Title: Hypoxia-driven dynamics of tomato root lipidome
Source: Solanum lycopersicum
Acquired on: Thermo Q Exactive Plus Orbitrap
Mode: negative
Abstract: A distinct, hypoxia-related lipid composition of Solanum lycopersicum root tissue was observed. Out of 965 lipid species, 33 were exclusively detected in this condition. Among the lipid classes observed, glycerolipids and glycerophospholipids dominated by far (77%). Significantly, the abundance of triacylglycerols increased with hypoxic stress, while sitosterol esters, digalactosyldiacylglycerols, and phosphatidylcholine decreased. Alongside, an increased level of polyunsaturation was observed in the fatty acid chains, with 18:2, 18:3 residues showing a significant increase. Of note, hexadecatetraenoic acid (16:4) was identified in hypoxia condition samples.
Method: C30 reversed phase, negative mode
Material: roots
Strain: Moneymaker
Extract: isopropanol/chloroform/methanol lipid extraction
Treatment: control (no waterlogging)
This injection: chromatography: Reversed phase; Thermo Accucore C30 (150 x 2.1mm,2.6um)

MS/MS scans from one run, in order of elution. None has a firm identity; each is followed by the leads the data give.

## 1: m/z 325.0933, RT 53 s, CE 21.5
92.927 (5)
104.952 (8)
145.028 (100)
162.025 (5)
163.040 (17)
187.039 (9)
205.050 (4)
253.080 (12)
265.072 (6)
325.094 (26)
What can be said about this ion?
Ion formula C15H17O8-; adduct and structure open.

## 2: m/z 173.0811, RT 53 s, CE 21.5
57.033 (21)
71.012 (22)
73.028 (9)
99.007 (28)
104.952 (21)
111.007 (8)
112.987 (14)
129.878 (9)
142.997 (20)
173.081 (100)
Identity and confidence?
Reads as inorganic or metal-containing ion. A better scan would help confirm this. The spectrum may be mixed.

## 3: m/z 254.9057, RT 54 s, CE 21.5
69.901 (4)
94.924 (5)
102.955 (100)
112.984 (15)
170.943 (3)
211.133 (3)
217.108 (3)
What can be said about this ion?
Reads as inorganic or metal-containing ion.

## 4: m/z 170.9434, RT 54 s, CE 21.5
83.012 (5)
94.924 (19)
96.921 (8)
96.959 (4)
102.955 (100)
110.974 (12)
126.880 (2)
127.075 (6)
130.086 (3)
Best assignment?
Reads as inorganic or metal-containing ion. The spectrum may be mixed.

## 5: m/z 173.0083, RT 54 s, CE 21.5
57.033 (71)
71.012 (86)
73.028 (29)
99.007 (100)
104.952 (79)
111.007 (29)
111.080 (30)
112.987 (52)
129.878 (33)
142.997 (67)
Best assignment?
Precursor loses CH2O to 142.997, C2H4O2 to 112.987, C2H2O3 to 99.007. The spectrum may be mixed.

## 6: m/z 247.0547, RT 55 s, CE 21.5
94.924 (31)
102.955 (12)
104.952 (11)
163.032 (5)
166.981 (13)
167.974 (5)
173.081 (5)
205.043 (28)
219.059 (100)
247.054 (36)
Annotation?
Precursor loses CO to 219.059, C2H2O to 205.043.

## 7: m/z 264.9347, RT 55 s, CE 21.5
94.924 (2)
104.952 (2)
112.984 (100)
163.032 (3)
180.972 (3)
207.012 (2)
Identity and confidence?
Reads as inorganic or metal-containing ion.

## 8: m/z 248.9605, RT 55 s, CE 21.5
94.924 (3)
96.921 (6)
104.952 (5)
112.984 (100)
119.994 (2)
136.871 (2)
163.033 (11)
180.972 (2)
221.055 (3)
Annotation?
Reads as inorganic or metal-containing ion.

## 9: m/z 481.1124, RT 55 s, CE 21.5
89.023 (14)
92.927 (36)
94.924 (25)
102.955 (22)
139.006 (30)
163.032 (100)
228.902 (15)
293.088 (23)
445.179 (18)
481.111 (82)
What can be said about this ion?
Ion formula probably C19H26ClO12-. A better scan would help confirm this.

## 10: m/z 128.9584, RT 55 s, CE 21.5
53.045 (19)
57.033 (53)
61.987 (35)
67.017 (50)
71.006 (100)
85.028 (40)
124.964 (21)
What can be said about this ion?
Reads as inorganic or metal-containing ion. A better scan would help confirm this.

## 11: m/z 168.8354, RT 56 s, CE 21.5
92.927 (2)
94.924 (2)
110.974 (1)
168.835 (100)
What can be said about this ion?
Reads as inorganic or metal-containing ion.

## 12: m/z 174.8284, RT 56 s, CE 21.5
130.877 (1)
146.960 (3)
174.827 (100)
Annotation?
Reads as inorganic or metal-containing ion.

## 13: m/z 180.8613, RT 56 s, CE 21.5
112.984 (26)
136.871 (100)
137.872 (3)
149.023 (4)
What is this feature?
Reads as inorganic or metal-containing ion. The spectrum may be mixed.

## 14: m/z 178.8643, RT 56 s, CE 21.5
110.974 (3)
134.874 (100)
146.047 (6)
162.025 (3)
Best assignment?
Precursor loses CO2 to 134.874. The spectrum may be mixed.

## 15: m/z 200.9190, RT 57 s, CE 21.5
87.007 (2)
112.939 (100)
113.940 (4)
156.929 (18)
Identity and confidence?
Reads as inorganic or metal-containing ion.

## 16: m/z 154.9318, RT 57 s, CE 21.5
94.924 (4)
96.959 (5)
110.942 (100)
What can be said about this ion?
Reads as inorganic or metal-containing ion.

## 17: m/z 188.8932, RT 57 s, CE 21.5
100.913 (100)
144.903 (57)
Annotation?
Reads as inorganic or metal-containing ion.

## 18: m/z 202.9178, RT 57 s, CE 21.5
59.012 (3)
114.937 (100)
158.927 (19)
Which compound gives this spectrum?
Reads as inorganic or metal-containing ion.

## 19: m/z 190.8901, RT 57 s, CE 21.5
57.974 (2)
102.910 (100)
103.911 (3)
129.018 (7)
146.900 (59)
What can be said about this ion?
Reads as inorganic or metal-containing ion.

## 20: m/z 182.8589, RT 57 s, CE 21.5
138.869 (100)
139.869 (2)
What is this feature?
Reads as inorganic or metal-containing ion.

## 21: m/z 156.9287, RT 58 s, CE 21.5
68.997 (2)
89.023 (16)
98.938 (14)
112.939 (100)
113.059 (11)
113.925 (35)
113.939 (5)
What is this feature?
Reads as inorganic or metal-containing ion.

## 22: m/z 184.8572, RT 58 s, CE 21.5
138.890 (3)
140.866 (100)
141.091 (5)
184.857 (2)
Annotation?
Reads as inorganic or metal-containing ion.

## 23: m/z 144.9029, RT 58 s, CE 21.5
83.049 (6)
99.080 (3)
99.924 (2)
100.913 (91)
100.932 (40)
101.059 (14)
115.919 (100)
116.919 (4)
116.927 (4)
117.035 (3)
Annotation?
Reads as inorganic or metal-containing ion. The spectrum may be mixed.

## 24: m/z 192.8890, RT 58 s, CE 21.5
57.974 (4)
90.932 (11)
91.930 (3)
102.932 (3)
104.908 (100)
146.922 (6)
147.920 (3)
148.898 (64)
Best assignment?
Reads as inorganic or metal-containing ion.

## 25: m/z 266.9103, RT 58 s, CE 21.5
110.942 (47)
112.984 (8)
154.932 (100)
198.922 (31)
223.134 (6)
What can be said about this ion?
Reads as inorganic or metal-containing ion.

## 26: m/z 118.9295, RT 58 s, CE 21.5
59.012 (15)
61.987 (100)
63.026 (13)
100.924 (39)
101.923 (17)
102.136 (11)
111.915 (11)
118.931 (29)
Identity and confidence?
Reads as inorganic or metal-containing ion. A better scan would help confirm this.

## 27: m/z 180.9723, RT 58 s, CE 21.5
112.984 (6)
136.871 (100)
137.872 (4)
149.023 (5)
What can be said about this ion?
Reads as inorganic or metal-containing ion. The spectrum may be mixed.

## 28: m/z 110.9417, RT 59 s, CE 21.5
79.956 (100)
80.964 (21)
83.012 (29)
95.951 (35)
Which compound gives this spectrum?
Reads as inorganic or metal-containing ion. The spectrum may be mixed.

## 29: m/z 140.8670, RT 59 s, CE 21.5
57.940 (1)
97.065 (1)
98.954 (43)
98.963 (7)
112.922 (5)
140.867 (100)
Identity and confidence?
Reads as inorganic or metal-containing ion.

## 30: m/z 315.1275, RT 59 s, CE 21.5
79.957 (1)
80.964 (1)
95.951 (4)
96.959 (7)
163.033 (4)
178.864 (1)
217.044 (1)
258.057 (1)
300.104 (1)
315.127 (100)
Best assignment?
Ion formula probably C15H23O5S-. A better scan would help confirm this.

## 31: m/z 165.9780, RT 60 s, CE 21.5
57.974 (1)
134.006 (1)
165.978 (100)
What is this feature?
Reads as inorganic or metal-containing ion. A better scan would help confirm this.

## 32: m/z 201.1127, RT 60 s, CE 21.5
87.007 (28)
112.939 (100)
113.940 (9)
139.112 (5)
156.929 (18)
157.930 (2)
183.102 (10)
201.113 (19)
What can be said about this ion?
Ion C10H17O4-, likely [M-H]- of C10H18O4; structure open. Much of the strong signal is not assigned to this ion. The spectrum may be mixed.

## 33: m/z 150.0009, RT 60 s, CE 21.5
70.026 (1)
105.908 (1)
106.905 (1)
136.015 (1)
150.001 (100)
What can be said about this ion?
Reads as inorganic or metal-containing ion.

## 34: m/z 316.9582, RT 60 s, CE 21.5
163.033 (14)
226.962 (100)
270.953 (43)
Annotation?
Reads as inorganic or metal-containing ion.
